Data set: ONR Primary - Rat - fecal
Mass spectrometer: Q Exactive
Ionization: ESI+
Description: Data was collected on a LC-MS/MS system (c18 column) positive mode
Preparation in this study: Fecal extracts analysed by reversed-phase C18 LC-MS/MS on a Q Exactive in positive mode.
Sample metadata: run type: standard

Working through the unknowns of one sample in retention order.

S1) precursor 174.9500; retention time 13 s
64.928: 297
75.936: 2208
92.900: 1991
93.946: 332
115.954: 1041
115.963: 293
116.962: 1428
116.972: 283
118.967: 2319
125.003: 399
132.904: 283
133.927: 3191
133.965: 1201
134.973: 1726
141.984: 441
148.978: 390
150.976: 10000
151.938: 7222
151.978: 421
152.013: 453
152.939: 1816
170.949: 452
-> Likely inorganic or metal-containing ion.

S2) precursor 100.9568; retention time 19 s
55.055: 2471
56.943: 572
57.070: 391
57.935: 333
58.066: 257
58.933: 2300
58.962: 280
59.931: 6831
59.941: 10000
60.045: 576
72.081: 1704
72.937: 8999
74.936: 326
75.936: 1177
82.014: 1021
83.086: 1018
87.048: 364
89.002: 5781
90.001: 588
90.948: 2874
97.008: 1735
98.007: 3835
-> Likely inorganic or metal-containing ion.

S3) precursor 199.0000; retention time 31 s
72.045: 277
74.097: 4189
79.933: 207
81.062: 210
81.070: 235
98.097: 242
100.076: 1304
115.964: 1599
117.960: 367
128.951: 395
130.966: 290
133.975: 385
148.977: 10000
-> Likely inorganic or metal-containing ion.

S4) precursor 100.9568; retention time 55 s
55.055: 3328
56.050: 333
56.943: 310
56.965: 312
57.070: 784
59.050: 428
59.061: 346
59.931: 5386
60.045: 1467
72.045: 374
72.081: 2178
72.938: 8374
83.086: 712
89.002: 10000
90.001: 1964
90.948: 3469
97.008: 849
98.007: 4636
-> No annotation.

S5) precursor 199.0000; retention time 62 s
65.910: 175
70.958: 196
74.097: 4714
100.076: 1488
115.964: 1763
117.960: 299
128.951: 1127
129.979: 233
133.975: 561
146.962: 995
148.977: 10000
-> Likely inorganic or metal-containing ion.

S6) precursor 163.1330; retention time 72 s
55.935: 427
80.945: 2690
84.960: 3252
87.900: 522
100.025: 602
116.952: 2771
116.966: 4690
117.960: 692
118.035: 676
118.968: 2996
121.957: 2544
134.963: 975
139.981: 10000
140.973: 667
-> Best ion formula, uncertain: C8H19O3+. Much of the strong signal is not assigned to this ion.

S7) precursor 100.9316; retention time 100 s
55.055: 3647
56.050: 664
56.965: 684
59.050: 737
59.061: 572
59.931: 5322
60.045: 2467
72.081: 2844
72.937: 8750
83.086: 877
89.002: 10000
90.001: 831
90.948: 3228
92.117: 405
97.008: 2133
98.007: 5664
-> Likely iron adduct ion: FeCHO2+.

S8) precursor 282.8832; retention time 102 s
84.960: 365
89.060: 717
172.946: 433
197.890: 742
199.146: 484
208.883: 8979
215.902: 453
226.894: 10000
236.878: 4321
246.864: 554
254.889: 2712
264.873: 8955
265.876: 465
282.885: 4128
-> Likely inorganic or metal-containing ion.

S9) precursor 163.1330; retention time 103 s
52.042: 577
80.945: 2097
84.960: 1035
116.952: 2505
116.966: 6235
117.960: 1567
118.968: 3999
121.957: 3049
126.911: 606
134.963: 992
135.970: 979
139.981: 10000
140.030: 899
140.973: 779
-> Best ion formula, uncertain: C8H19O3+. Much of the strong signal is not assigned to this ion.

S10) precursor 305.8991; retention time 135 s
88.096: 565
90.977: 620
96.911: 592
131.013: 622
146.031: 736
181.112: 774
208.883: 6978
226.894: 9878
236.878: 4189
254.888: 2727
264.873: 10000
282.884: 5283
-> Likely inorganic or metal-containing ion.

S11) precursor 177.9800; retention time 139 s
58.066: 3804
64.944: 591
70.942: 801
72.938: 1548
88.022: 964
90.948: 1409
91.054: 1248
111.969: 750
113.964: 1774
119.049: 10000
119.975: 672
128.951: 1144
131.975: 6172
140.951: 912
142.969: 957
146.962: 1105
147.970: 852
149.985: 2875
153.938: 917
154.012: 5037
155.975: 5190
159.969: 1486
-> Likely inorganic or metal-containing ion.

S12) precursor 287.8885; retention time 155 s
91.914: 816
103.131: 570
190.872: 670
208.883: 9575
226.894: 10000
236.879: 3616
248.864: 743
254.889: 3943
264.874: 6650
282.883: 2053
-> Likely inorganic or metal-containing ion.

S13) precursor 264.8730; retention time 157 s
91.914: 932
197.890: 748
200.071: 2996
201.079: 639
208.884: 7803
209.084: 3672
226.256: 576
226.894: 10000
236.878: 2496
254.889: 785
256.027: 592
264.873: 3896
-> Likely inorganic or metal-containing ion.

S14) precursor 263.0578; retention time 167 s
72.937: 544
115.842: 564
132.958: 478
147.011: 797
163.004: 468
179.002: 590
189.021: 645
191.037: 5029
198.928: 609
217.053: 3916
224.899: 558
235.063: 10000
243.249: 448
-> Likely iron adduct ion: FeC9H19O5+.

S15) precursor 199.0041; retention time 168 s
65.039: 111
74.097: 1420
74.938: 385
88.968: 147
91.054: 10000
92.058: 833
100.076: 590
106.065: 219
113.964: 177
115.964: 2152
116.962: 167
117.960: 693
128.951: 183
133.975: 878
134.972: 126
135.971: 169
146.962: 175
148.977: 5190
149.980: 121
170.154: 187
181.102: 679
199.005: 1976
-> Likely inorganic or metal-containing ion.

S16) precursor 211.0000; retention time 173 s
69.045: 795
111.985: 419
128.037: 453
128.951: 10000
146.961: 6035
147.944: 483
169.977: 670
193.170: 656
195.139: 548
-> Likely inorganic or metal-containing ion.

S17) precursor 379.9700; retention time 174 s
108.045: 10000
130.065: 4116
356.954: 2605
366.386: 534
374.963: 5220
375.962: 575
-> Not annotated.

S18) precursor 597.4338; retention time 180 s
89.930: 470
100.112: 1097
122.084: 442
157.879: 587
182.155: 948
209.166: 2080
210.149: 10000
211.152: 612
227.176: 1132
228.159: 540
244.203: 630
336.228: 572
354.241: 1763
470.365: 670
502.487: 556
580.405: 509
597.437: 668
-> Ion C30H57N6O6+, likely [M+H]+ of C30H56N6O6; structure open. Class: Fatty Acyls.
Candidates for C30H56N6O6 [M+H]+, with the chance of each: NC(=O)CCCCC(=O)NCCCCCCNC(=O)CCCCC(=O)NCCCCCCNC(=O)CCCCC(N)=O (in silico), p=0.14; not listed, p=0.86
Fragment ions: 100.112 C6H14N+; 182.155 C11H20NO+; 209.166 C12H21N2O+; 210.149 C12H20NO2+; 227.176 C12H23N2O2+; 228.159 C12H22NO3+; 336.228 C18H30N3O3+; 597.437 C30H57N6O6+ precursor

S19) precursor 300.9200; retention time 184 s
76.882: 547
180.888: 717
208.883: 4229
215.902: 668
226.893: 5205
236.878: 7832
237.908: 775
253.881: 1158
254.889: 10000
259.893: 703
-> Likely inorganic or metal-containing ion.

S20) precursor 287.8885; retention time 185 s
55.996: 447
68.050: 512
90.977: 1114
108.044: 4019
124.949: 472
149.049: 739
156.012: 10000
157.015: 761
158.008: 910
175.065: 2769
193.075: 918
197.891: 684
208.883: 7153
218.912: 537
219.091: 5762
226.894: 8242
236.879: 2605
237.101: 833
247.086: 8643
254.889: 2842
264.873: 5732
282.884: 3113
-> Not annotated.

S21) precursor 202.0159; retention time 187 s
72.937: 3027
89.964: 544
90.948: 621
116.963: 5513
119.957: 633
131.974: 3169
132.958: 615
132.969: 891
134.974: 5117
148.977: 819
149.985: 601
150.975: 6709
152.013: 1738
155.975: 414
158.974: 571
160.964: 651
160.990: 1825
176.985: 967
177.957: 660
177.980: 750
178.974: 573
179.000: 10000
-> Likely inorganic or metal-containing ion.

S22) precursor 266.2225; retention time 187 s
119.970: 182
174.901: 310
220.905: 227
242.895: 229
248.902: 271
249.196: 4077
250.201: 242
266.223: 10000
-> Ion C15H28N3O+, likely [M+H]+ of C15H27N3O; structure open.
Fragment ions: 249.196 C15H25N2O+ (NH3 lost); 266.223 C15H28N3O+ precursor
